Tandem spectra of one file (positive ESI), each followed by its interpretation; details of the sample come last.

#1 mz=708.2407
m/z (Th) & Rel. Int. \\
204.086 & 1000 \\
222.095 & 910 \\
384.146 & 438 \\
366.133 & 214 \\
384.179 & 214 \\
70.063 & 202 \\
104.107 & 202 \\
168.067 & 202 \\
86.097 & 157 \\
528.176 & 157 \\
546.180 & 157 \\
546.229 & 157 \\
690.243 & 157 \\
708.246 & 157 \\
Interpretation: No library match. No formula scored well. Losses from the precursor: C6H12O6 to 528.176. Low-mass fragments fit 104.107 C5H14NO+, 86.097 C5H12N+. Possible markers: 104.107 (choline). tR 512 s.

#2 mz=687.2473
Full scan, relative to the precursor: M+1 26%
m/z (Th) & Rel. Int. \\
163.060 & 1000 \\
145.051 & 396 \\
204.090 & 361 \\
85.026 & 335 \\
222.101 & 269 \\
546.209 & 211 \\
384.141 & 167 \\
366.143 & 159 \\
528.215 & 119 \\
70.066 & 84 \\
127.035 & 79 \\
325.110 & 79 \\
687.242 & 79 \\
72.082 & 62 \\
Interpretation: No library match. No formula scored well. Low-mass fragments fit 72.082 C4H10N+, 70.066 C4H8N+. tR 513 s.

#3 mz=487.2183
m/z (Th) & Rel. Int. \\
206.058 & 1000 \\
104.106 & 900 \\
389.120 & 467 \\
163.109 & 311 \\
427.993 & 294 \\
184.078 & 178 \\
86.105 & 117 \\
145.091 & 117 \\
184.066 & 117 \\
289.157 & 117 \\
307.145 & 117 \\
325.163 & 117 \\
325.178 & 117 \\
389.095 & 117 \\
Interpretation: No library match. No formula scored well. Low-mass fragments fit 104.106 C5H14NO+. Possible markers: 104.106 (choline). The spectrum may be mixed. tR 514 s.

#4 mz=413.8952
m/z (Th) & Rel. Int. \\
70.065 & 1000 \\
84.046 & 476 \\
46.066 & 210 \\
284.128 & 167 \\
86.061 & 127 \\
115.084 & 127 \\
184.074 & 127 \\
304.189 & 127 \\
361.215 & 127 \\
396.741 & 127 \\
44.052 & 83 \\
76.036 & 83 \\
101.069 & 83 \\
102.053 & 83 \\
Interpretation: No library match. No formula scored well. Low-mass fragments fit 86.061 C4H8NO+, 70.065 C4H8N+, 46.066 C2H8N+. Possible markers: 70.065 (proline immonium). tR 515 s.

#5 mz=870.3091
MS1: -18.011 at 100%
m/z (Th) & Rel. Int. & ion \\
204.086 & 1000 & C8H14NO5+ \\
222.089 & 942 &  \\
384.149 & 874 & C14H26NO11+ \\
366.122 & 408 & C10H24NO13+ \\
546.190 & 408 & C16H36NO19+ \\
690.233 & 408 & C22H44NO23+ \\
708.247 & 408 &  \\
852.270 & 408 &  \\
852.295 & 408 & C32H54NO25+ \\
870.316 & 408 & precursor \\
163.059 & 311 & C6H11O5+ \\
366.149 & 311 & C25H20NO2+ \\
528.180 & 311 & C16H34NO18+ \\
528.199 & 311 &  \\
Interpretation: C32H56NO26+; most likely C32H55NO26 as [M+H]+. No structure assigned. Likely class: Organooxygen compounds. tR 515 s.
Structure candidates for C32H55NO26 [M+H]+, most likely first: CC(=O)NC1C(OC2C(O)C(CO)OC(OC3C(CO)OC(O)C(O)C3O)C2O)OC(COC2OC(CO)C(OC3OC(CO)C(O)C(O)C3O)C(O)C2O)C(O)C1O, p=9% | CC(=O)NC1C(OCC2OC(OC3C(OC4C(O)OC(CO)C(O)C4O)OC(CO)C(O)C3O)C(O)C(O)C2O)OC(COC2OC(CO)C(O)C(O)C2O)C(O)C1O, p=5% | none of these, p=86%

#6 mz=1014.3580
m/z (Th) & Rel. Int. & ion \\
204.086 & 1000 & C8H14NO5+ \\
366.130 & 1000 &  \\
528.206 & 1000 &  \\
852.282 & 1000 &  \\
528.180 & 762 &  \\
690.218 & 762 &  \\
325.100 & 500 &  \\
366.114 & 500 & C24H16NO3+ \\
852.311 & 500 &  \\
852.364 & 500 & C34H62NO23+ \\
138.043 & 262 &  \\
184.068 & 262 &  \\
325.112 & 262 & C12H21O10+ \\
348.122 & 262 & C21H18NO4+ \\
Interpretation: Best ion formula, uncertain: C38H64NO30+. A better scan would help confirm this. tR 515 s.

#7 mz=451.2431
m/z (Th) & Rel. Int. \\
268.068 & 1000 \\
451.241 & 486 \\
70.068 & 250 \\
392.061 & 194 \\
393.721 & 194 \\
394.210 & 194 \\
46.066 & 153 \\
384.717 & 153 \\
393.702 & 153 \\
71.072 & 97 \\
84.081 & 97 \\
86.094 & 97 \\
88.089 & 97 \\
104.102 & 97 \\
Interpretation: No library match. No formula scored well. Low-mass fragments fit 84.081 C5H10N+, 46.066 C2H8N+. The spectrum may be mixed. tR 517 s.

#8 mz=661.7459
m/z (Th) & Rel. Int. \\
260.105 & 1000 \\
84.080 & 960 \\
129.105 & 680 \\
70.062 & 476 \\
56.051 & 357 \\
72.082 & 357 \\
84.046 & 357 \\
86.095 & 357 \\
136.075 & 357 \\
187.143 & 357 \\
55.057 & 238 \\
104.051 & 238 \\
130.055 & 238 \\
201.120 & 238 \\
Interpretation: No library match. No formula scored well. Low-mass fragments fit 84.080 C5H10N+, 84.046 C4H6NO+, 72.082 C4H10N+. Possible markers: 84.080 (lysine or pipecolate immonium), 84.046 (glutamate or glutamine fragment). The spectrum may be mixed. tR 520 s.

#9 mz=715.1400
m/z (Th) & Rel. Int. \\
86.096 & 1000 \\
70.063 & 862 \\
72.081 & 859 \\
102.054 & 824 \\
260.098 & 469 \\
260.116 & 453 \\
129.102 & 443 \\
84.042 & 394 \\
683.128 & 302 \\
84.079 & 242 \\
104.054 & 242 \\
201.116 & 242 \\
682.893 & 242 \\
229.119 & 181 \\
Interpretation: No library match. No formula scored well. Low-mass fragments fit 102.054 C4H8NO2+, 86.096 C5H12N+, 72.081 C4H10N+. Possible markers: 86.096 (leucine or isoleucine immonium). The spectrum may be mixed. tR 520 s.

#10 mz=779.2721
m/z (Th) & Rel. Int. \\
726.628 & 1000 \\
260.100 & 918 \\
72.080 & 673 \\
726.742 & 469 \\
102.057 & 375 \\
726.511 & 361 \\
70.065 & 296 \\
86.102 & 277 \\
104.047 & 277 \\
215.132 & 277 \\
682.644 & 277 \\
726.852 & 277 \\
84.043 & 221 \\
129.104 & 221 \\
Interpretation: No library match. No formula scored well. Low-mass fragments fit 72.080 C4H10N+, 70.065 C4H8N+. Possible markers: 70.065 (proline immonium). tR 520 s.

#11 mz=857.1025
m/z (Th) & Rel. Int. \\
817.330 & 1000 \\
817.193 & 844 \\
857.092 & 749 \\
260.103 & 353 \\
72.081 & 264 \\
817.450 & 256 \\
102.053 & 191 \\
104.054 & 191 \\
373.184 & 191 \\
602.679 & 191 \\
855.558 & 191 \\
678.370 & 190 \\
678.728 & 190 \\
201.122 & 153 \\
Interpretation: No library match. No formula scored well. Low-mass fragments fit 72.081 C4H10N+. The spectrum may be mixed. tR 520 s.

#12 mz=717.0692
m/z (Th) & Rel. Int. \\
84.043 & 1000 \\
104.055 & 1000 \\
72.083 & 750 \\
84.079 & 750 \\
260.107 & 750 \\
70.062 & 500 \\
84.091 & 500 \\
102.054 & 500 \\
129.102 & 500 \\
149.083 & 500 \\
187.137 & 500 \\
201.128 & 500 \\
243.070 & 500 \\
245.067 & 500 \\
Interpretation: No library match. No formula scored well. Low-mass fragments fit 102.054 C4H8NO2+. The spectrum may be mixed. tR 520 s.

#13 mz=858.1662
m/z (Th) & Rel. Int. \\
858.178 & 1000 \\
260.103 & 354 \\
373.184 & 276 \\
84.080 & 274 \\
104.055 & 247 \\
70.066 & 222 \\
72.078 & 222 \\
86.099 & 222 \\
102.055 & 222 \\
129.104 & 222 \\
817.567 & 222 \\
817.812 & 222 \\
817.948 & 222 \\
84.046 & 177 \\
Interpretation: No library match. No formula scored well. Low-mass fragments fit 102.055 C4H8NO2+, 84.080 C5H10N+, 84.046 C4H6NO+, 70.066 C4H8N+. Possible markers: 84.080 (lysine or pipecolate immonium), 84.046 (glutamate or glutamine fragment), 70.066 (proline immonium). tR 520 s.

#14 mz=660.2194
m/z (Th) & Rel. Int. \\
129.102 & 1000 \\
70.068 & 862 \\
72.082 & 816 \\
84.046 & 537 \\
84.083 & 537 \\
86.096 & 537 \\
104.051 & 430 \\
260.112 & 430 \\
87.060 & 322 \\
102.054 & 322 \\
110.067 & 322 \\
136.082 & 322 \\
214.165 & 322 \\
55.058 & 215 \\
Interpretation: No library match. No formula scored well. Low-mass fragments fit 102.054 C4H8NO2+, 86.096 C5H12N+. Possible markers: 86.096 (leucine or isoleucine immonium). The spectrum may be mixed. tR 521 s.

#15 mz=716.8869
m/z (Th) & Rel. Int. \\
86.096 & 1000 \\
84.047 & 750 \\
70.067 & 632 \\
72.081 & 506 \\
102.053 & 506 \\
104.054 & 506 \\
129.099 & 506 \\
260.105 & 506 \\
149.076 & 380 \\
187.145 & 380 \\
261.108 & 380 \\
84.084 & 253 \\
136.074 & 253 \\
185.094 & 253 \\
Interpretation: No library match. No formula scored well. Low-mass fragments fit 86.096 C5H12N+, 72.081 C4H10N+. Possible markers: 86.096 (leucine or isoleucine immonium). The spectrum may be mixed. tR 521 s.

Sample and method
Organism: Homo sapiens
MS platform: ABI Sciex 6600 TripleTOF
Sample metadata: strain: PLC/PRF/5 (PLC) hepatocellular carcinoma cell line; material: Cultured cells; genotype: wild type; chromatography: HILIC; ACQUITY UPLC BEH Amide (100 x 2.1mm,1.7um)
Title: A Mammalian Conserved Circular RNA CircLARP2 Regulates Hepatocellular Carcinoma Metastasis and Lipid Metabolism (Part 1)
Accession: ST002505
